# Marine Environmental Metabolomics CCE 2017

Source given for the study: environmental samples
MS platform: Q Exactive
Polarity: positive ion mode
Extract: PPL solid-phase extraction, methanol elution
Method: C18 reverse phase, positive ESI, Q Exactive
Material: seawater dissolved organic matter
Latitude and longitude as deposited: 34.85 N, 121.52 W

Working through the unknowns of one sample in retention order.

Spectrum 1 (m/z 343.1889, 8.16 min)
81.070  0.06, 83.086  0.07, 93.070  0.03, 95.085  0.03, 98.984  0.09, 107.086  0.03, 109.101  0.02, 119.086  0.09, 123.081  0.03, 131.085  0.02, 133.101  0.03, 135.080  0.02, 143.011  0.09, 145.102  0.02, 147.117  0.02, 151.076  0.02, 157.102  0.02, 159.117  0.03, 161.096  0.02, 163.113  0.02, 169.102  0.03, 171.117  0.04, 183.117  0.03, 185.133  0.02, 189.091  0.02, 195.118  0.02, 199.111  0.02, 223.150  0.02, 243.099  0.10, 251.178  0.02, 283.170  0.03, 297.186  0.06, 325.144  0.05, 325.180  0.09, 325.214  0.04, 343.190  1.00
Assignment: Small ions: 171.117 C13H15+, 159.117 C12H15+, 147.117 C11H15+, 135.080 C9H11O+, 131.085 C10H11+, 123.081 C8H11O+, 119.086 C9H11+, 109.101 C8H13+, 107.086 C8H11+, 95.085 C7H11+, 93.070 C7H9+, 83.086 C6H11+, 81.070 C6H9+.

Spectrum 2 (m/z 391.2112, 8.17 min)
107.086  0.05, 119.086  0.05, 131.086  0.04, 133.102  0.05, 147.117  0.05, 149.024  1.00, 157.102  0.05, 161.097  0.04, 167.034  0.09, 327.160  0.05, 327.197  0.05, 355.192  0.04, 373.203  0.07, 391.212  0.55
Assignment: Small ions: 119.086 C9H11+.

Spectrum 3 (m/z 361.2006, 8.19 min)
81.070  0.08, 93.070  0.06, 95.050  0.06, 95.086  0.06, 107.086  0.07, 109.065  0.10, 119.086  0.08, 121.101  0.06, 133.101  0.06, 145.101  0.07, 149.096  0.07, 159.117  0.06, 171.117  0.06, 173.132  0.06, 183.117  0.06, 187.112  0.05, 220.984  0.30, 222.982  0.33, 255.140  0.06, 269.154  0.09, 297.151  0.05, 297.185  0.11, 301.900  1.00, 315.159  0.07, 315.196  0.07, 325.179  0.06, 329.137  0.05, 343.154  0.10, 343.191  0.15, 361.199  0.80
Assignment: Small ions: 173.132 C13H17+, 171.117 C13H15+, 159.117 C12H15+, 149.096 C10H13O+, 119.086 C9H11+, 109.065 C7H9O+, 107.086 C8H11+, 95.086 C7H11+, 95.050 C6H7O+, 93.070 C7H9+, 81.070 C6H9+.

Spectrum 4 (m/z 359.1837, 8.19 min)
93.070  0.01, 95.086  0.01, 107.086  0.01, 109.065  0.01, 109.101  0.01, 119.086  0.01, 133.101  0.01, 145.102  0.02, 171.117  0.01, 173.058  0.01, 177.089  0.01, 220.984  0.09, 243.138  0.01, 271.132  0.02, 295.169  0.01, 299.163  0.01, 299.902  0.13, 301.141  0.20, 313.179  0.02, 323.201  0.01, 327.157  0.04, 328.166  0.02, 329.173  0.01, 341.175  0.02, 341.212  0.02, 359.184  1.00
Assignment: Small ions: 171.117 C13H15+, 119.086 C9H11+, 109.101 C8H13+, 109.065 C7H9O+, 107.086 C8H11+, 95.086 C7H11+, 93.070 C7H9+.

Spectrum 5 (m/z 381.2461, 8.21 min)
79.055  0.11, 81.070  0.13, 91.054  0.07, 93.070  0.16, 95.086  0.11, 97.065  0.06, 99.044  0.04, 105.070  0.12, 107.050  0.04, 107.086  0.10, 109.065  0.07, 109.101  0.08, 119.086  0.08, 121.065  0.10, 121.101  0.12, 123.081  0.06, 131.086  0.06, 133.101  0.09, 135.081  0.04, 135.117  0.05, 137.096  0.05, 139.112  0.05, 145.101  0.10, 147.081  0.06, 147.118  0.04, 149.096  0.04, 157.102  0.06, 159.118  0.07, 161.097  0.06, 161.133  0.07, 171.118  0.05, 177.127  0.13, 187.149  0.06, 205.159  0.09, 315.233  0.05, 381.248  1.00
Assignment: Small ions: 171.118 C13H15+, 149.096 C10H13O+, 147.118 C11H15+, 139.112 C9H15O+, 137.096 C9H13O+, 135.117 C10H15+, 131.086 C10H11+, 123.081 C8H11O+, 121.065 C8H9O+, 119.086 C9H11+, 109.101 C8H13+, 109.065 C7H9O+, 107.086 C8H11+, 107.050 C7H7O+, 105.070 C8H9+, 99.044 C5H7O2+, 97.065 C6H9O+, 95.086 C7H11+, 93.070 C7H9+, 91.054 C7H7+, 81.070 C6H9+, 79.055 C6H7+. Possible markers: 91.054 (benzyl or tropylium).

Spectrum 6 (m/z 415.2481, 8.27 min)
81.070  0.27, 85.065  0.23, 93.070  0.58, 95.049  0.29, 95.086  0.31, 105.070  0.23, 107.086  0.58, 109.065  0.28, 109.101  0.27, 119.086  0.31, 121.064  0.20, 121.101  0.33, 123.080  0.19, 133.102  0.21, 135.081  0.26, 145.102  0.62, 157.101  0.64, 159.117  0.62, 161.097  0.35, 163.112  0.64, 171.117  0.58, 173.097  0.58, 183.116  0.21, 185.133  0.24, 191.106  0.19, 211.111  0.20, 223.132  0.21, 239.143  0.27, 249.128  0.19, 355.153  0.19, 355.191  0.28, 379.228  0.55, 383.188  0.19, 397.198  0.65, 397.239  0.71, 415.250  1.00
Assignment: Small ions: 171.117 C13H15+, 163.112 C11H15O+, 159.117 C12H15+, 135.081 C9H11O+, 119.086 C9H11+, 109.101 C8H13+, 109.065 C7H9O+, 107.086 C8H11+, 105.070 C8H9+, 95.086 C7H11+, 95.049 C6H7O+, 93.070 C7H9+, 85.065 C5H9O+, 81.070 C6H9+.

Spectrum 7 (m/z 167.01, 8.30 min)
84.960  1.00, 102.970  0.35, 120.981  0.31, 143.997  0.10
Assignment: Reads as calcium adduct ion (CaC3H8N2O2Na+).

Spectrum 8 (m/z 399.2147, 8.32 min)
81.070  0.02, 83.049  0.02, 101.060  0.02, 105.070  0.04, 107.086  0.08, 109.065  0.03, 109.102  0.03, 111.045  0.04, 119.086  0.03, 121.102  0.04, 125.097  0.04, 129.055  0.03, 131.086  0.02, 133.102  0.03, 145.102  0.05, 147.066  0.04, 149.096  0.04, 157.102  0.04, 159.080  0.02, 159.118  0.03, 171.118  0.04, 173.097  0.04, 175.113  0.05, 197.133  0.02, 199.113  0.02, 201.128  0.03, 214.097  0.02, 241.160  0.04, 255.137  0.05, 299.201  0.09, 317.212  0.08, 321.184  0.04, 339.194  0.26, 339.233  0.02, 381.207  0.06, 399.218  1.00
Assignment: Small ions: 171.118 C13H15+, 147.066 C6H11O4+, 131.086 C10H11+, 129.055 C6H9O3+, 125.097 C8H13O+, 119.086 C9H11+, 111.045 C6H7O2+, 109.102 C8H13+, 109.065 C7H9O+, 107.086 C8H11+, 105.070 C8H9+, 101.060 C5H9O2+, 83.049 C5H7O+, 81.070 C6H9+.

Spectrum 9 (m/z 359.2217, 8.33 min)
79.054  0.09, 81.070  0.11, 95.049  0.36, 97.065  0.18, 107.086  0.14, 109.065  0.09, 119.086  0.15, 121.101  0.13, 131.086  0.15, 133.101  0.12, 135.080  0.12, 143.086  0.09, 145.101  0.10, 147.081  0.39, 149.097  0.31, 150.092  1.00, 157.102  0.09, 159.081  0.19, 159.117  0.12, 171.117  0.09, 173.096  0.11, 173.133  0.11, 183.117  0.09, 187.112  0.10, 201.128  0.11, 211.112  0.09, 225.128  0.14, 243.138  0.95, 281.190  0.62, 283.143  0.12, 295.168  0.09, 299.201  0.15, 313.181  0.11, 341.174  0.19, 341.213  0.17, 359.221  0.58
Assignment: Small ions: 173.133 C13H17+, 171.117 C13H15+, 159.117 C12H15+, 150.092 C9H12NO+, 149.097 C10H13O+, 143.086 C11H11+, 135.080 C9H11O+, 131.086 C10H11+, 119.086 C9H11+, 109.065 C7H9O+, 107.086 C8H11+, 97.065 C6H9O+, 95.049 C6H7O+, 81.070 C6H9+, 79.054 C6H7+.

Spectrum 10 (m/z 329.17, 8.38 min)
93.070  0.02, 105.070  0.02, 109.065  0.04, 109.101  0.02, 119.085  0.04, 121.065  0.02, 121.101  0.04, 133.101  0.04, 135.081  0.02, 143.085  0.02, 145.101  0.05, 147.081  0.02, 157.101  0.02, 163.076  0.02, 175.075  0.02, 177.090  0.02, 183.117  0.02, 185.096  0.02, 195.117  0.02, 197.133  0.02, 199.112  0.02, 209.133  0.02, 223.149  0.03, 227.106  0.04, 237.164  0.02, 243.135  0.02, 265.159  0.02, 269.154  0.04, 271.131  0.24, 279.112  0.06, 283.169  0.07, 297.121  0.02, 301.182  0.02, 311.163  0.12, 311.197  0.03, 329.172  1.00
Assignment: Small ions: 143.085 C11H11+, 135.081 C9H11O+, 121.065 C8H9O+, 119.085 C9H11+, 109.101 C8H13+, 109.065 C7H9O+, 105.070 C8H9+, 93.070 C7H9+.

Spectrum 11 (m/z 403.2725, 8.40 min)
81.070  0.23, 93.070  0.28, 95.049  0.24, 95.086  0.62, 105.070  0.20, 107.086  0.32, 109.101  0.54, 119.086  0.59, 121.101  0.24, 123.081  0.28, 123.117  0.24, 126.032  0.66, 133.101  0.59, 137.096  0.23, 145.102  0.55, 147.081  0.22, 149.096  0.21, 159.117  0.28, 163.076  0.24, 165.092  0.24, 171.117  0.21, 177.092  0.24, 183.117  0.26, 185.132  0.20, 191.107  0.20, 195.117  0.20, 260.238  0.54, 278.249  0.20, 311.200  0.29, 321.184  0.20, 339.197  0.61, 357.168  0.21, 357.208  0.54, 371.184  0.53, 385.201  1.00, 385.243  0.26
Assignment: Small ions: 171.117 C13H15+, 159.117 C12H15+, 149.096 C10H13O+, 137.096 C9H13O+, 123.117 C9H15+, 123.081 C8H11O+, 119.086 C9H11+, 109.101 C8H13+, 107.086 C8H11+, 105.070 C8H9+, 95.086 C7H11+, 95.049 C6H7O+, 93.070 C7H9+, 81.070 C6H9+.

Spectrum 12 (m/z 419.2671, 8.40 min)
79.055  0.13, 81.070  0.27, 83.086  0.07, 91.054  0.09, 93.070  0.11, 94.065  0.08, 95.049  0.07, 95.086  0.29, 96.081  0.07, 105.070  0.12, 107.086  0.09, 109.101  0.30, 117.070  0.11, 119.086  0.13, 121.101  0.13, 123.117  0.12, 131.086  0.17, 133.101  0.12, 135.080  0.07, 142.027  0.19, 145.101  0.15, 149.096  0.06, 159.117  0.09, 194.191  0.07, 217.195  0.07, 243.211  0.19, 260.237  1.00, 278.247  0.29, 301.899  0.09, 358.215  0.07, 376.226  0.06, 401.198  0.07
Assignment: Small ions: 159.117 C12H15+, 149.096 C10H13O+, 131.086 C10H11+, 123.117 C9H15+, 119.086 C9H11+, 117.070 C9H9+, 109.101 C8H13+, 107.086 C8H11+, 105.070 C8H9+, 96.081 C6H10N+, 95.086 C7H11+, 95.049 C6H7O+, 94.065 C6H8N+, 93.070 C7H9+, 91.054 C7H7+, 83.086 C6H11+, 81.070 C6H9+, 79.055 C6H7+.

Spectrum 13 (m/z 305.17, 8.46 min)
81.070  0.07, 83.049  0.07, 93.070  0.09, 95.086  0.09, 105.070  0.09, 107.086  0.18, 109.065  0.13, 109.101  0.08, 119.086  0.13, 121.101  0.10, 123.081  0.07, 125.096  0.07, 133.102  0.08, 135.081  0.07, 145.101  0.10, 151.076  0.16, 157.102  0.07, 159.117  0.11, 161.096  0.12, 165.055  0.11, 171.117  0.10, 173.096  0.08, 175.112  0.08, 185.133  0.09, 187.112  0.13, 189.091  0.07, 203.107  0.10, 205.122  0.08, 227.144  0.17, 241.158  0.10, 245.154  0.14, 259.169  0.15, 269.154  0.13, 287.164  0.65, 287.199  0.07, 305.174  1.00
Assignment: Small ions: 171.117 C13H15+, 159.117 C12H15+, 135.081 C9H11O+, 125.096 C8H13O+, 123.081 C8H11O+, 119.086 C9H11+, 109.101 C8H13+, 109.065 C7H9O+, 107.086 C8H11+, 105.070 C8H9+, 95.086 C7H11+, 93.070 C7H9+, 83.049 C5H7O+, 81.070 C6H9+.

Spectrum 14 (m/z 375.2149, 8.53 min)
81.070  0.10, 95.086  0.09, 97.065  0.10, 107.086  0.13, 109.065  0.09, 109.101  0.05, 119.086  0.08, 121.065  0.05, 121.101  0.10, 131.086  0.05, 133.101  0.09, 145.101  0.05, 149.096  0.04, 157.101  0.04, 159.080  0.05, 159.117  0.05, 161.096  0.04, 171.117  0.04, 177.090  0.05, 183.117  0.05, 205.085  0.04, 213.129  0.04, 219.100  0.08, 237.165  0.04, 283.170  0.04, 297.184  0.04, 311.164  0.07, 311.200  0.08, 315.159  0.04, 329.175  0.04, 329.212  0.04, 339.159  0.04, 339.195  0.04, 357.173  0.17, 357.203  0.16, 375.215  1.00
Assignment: Small ions: 171.117 C13H15+, 159.117 C12H15+, 149.096 C10H13O+, 131.086 C10H11+, 121.065 C8H9O+, 119.086 C9H11+, 109.101 C8H13+, 109.065 C7H9O+, 107.086 C8H11+, 97.065 C6H9O+, 95.086 C7H11+, 81.070 C6H9+.

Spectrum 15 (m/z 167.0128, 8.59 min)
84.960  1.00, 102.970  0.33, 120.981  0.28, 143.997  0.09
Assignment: Likely inorganic or metal-containing ion.

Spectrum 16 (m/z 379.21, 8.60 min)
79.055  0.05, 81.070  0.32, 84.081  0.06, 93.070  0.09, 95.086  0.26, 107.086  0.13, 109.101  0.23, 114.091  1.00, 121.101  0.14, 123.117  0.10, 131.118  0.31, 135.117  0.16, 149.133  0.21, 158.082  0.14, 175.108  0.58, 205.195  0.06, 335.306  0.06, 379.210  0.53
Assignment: Small ions: 158.082 C7H12NO3+, 149.133 C11H17+, 135.117 C10H15+, 131.118 C6H15N2O+, 123.117 C9H15+, 114.091 C6H12NO+, 109.101 C8H13+, 107.086 C8H11+, 95.086 C7H11+, 93.070 C7H9+, 84.081 C5H10N+, 81.070 C6H9+, 79.055 C6H7+.
